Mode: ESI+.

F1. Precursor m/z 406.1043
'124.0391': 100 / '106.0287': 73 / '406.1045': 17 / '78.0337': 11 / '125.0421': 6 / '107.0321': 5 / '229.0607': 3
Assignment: Candidate ion formulas, none certain: C16H19F3N3O4S+ 0.85; C21H16N3O6+ 0.12. Top candidate: [M+H]+ of C16H18F3N3O4S. Under C16H19F3N3O4S+: main product ions: 124.0391 C6H6NO2+, 78.0337 C5H4N+. RT 3.1 min.

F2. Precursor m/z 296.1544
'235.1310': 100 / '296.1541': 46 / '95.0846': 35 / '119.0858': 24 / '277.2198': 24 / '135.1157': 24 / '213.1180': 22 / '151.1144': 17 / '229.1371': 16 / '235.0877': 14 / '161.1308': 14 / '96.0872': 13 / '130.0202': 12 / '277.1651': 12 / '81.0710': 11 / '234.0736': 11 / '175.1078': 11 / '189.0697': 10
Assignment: C14H24NaO5+; most likely C14H24O5 as [M+Na]+. No structure assigned. The selected precursor is its M+1 isotope peak. Confidence 0.81. RT 3.0 min.

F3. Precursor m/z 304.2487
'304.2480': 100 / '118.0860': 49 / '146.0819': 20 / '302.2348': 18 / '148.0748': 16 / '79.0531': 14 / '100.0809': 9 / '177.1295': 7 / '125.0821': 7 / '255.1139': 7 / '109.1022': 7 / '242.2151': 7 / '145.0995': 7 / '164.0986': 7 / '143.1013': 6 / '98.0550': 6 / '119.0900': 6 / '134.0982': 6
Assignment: Low-mass fragments fit 146.0819 C6H12NO3+, 118.0860 C5H12NO2+. RT 3.0 min.

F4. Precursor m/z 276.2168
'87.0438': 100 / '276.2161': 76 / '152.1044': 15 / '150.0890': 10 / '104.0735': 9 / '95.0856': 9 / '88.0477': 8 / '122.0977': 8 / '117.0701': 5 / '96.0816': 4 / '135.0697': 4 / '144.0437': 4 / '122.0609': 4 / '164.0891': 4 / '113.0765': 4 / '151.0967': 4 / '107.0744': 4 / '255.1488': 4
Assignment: Best ion formula, uncertain: C14H30NO4+. A better scan would help confirm this. Confidence 0.77. RT 3.0 min.
Peaks: 87.0438: C4H7O2+ | 95.0856: C7H11+ | 96.0816: C6H10N+ | 117.0701: C9H9+ | 122.0609: C7H8NO+ | 276.2161: C14H30NO4+ precursor

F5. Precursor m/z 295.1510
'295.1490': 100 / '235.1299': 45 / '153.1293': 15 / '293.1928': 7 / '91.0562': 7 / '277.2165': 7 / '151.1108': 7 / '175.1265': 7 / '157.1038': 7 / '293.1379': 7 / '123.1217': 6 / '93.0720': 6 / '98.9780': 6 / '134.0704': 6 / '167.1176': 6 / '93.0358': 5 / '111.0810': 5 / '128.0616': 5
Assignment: Best ion formula, uncertain: C14H24NaO5+. RT 3.0 min.

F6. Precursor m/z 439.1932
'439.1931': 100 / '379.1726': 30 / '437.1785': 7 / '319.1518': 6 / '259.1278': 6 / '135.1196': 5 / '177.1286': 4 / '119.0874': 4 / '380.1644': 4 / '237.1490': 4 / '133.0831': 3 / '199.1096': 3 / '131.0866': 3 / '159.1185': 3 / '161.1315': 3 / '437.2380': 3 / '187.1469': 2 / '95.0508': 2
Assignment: Best ion formula, uncertain: C20H32NaO9+. Confidence 0.59. RT 3.1 min.
Peaks: 161.1315: C12H17+ | 187.1469: C14H19+ | 199.1096: C12H16NaO+ | 237.1490: C14H21O3+ | 379.1726: C18H28NaO7+ (C2H4O2 lost) | 439.1931: C20H32NaO9+ precursor

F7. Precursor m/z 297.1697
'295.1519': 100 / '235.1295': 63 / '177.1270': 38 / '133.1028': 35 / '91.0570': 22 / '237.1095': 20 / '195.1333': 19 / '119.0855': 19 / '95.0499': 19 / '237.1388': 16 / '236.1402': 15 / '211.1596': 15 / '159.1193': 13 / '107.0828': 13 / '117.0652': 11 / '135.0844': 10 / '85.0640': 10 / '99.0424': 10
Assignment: Best ion formula, uncertain: C16H25O5+. A better scan would help confirm this. RT 3.1 min.

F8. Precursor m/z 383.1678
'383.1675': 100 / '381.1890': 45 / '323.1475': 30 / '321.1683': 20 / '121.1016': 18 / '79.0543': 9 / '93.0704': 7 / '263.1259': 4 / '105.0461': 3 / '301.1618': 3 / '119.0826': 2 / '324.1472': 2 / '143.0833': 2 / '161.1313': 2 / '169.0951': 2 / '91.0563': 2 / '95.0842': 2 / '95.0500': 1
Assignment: C17H28NaO8+; most likely C17H28O8 as [M+Na]+. No structure assigned. Confidence 0.96. RT 3.1 min.
Peaks: 79.0543: C6H7+ | 93.0704: C7H9+ | 121.1016: C9H13+ | 301.1618: C13H26NaO6+ (C4H2O2 lost) | 321.1683: C16H26NaO5+ (CH2O3 lost) | 383.1675: C17H28NaO8+ precursor
Ranked candidates for C17H28O8 [M+Na]+: 0.25 4,6,8-triacetyloxynonan-2-yl acetate, CC(=O)OC(C)CC(CC(CC(C)OC(C)=O)OC(C)=O)OC(C)=O | 0.23 [5-acetyloxy-3,3-bis(2-acetyloxyethyl)pentyl] acetate, CC(=O)OCCC(CCOC(C)=O)(CCOC(C)=O)CCOC(C)=O | 0.08 [(2R,3R,4R,5S)-3,4,5-triacetyloxynonan-2-yl] acetate, CCCCC(OC(C)=O)C(OC(C)=O)C(OC(C)=O)C(C)OC(C)=O | 0.44 none of these

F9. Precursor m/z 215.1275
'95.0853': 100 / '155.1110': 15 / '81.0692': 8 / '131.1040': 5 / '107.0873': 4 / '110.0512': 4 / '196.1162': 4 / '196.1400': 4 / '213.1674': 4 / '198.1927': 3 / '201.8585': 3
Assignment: C11H19O4+; most likely C11H18O4 as [M+H]+. No structure assigned. A better scan would help confirm this. Confidence 0.91. RT 3.0 min.
Peaks: 81.0692: C6H9+ | 95.0853: C7H11+

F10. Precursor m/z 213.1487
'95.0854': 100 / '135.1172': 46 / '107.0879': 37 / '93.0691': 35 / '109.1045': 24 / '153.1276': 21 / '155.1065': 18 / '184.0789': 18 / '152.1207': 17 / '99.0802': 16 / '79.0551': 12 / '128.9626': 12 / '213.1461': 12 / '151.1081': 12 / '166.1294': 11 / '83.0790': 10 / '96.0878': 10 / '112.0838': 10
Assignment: Composition C12H21O3+; not identified further. A better scan would help confirm this. Confidence 0.95. RT 3.0 min.
Peaks: 79.0551: C6H7+ | 93.0691: C7H9+ | 95.0854: C7H11+ | 99.0802: C6H11O+ | 135.1172: C10H15+ (C2H6O3 lost) | 153.1276: C10H17O+ (C2H4O2 lost) | 155.1065: C9H15O2+ (C3H6O lost) | 213.1461: C12H21O3+ precursor
Ranked candidates for C12H20O3 [M+H]+: 0.10 Dihydrojasmonic Acid, CCCCCC1C(=O)CCC1CC(=O)O | 0.03 linalool oxide acetate (pyranoid), C=CC1(C)CCC(OC(C)=O)C(C)(C)O1 | 0.03 CC(=O)OC1CC2(C)CCC1C(C)(C)O2 | 0.84 none of these

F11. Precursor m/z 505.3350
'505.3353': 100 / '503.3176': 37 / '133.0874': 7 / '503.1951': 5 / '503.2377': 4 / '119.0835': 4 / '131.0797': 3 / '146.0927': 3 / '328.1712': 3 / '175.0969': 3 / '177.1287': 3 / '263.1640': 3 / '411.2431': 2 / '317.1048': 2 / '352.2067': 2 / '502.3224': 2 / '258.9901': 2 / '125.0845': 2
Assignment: Best ion formula, uncertain: C24H50NaO9+. This ion alone may not settle the call. RT 3.0 min.

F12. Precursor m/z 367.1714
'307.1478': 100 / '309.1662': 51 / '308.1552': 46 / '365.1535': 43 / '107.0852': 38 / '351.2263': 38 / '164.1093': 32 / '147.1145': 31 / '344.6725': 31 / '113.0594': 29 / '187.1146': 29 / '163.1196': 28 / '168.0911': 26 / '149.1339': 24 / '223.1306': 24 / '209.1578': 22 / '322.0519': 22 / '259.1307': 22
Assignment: Low-mass fragments fit 107.0852 C8H11+. RT 3.1 min.

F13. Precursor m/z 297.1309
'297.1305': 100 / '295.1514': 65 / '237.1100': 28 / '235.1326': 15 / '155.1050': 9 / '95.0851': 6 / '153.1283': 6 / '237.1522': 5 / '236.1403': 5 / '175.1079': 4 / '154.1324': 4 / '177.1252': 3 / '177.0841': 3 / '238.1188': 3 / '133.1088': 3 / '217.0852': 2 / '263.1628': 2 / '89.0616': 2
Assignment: C13H22NaO6+; most likely C13H22O6 as [M+Na]+. No structure assigned. RT 3.0 min.

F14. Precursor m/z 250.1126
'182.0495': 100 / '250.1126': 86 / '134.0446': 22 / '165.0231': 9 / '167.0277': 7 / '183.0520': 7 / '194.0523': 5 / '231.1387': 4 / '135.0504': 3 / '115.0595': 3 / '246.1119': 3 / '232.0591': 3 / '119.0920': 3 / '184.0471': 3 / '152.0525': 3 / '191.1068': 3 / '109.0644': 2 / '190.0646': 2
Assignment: C11H16N5S+; most likely C11H15N5S as [M+H]+. No structure assigned. A better scan would help confirm this. Confidence 0.79. RT 3.1 min.
Peaks: 165.0231: C6H5N4S+ (C5H11N lost) | 182.0495: C6H8N5S+ (C5H8 lost) | 250.1126: C11H16N5S+ precursor
Ranked candidates for C11H15N5S [M+H]+: 0.13 N-(3-methylbut-2-enyl)-2-methylsulfanyl-7H-purin-6-amine, CSc1nc(NCC=C(C)C)c2[nH]cnc2n1 | 0.87 none of these

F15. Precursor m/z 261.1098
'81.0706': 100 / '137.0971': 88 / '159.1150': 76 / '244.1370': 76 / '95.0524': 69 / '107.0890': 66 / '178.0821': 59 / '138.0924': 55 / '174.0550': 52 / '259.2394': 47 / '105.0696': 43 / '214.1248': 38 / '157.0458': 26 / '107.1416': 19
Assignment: Low-mass fragments fit 105.0696 C8H9+, 81.0706 C6H9+. RT 3.0 min.

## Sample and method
Organism or sample type: Homo sapiens
Instrument: maXis
Study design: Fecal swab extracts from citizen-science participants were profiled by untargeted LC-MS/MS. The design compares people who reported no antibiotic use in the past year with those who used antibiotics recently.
Extract: 90% ethanol
Method: RP C18 LC-MS/MS positive, maXis qTOF
Material: feces (swab extract)
Study: AMG 500 antibiotics 09222016
